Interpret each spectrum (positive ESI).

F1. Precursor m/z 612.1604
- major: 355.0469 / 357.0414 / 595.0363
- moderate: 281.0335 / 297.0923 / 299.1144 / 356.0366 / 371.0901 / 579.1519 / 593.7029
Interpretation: Reads as siloxane background ion. A better scan would help confirm this. RT 2199 s.

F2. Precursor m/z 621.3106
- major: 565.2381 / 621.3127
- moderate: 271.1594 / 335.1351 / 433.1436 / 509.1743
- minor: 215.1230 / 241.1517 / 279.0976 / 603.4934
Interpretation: Ion formula C33H51O7P2+; adduct and structure open. A better scan would help confirm this. Much of the strong signal is not assigned to this ion. RT 2214 s.

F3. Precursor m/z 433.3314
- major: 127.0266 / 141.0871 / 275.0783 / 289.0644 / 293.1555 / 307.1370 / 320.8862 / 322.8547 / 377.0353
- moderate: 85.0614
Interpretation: Best ion formula, uncertain: C27H45O4+. Much of the strong signal is not assigned to this ion. RT 2218 s.

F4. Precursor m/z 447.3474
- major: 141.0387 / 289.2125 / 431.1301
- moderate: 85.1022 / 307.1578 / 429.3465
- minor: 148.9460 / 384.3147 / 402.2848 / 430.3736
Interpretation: Best ion formula, uncertain: C28H47O4+. Much of the strong signal is not assigned to this ion. RT 2230 s.

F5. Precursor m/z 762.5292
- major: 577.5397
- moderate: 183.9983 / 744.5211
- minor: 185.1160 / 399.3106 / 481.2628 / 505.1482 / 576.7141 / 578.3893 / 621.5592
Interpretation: Ion formula C40H77NO10P+; adduct and structure open. A better scan would help confirm this. RT 2232 s.

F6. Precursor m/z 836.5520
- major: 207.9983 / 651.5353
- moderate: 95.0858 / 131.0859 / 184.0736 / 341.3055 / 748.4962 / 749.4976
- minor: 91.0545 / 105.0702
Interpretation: Small ions: 131.0859 C10H11+, 105.0702 C8H9+, 95.0858 C7H11+, 91.0545 C7H7+. RT 2241 s.

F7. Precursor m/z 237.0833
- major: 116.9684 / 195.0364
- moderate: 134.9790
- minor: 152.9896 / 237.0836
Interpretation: Reads as calcium adduct ion (CaC8H21O3S+). RT 2247 s.

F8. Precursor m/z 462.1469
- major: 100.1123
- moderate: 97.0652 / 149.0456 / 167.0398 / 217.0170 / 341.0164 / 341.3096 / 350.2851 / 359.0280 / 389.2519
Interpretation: Reads as siloxane background ion. RT 2260 s.

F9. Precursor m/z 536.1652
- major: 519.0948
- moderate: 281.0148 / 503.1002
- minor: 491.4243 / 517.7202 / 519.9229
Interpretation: Reads as siloxane background ion. A better scan would help confirm this. RT 2282 s.

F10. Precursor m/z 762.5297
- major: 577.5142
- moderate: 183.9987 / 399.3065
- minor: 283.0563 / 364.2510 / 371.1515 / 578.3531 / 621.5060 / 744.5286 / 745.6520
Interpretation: Best ion formula, uncertain: C40H77NO10P+. Class: Glycerophospholipids. RT 2294 s.

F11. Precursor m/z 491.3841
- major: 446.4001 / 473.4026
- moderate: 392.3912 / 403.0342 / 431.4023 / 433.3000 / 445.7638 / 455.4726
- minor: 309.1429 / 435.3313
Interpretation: Best ion formula, uncertain: C29H51N2O4+. A better scan would help confirm this. Much of the strong signal is not assigned to this ion. RT 2307 s.

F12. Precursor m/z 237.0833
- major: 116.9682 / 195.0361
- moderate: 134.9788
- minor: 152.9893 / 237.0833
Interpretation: Reads as calcium adduct ion (CaC8H21O3S+). RT 2314 s.

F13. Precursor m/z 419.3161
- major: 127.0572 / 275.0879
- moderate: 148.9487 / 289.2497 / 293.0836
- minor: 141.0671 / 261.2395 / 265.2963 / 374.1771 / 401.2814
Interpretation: Best ion formula, uncertain: C26H43O4+. A better scan would help confirm this. Much of the strong signal is not assigned to this ion. RT 2318 s.

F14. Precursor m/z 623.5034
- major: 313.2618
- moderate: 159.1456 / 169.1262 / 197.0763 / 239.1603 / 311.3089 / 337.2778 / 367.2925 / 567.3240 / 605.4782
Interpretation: Ion formula C41H67O4+; adduct and structure open. A better scan would help confirm this. Much of the strong signal is not assigned to this ion. RT 2321 s.

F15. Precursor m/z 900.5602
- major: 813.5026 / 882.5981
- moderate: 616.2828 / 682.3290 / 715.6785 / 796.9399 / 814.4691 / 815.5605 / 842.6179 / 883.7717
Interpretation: Best ion formula, uncertain: C47H83NO13P+. Another ion of the same compound would help confirm this. RT 2322 s.

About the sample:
Organism: Mus musculus
Instrument: LTQ Orbitrap Velos
Preparation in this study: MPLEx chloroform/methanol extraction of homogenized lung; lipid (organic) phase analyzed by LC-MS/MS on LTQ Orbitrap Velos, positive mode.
Time: 1 days
Material: lung
Method: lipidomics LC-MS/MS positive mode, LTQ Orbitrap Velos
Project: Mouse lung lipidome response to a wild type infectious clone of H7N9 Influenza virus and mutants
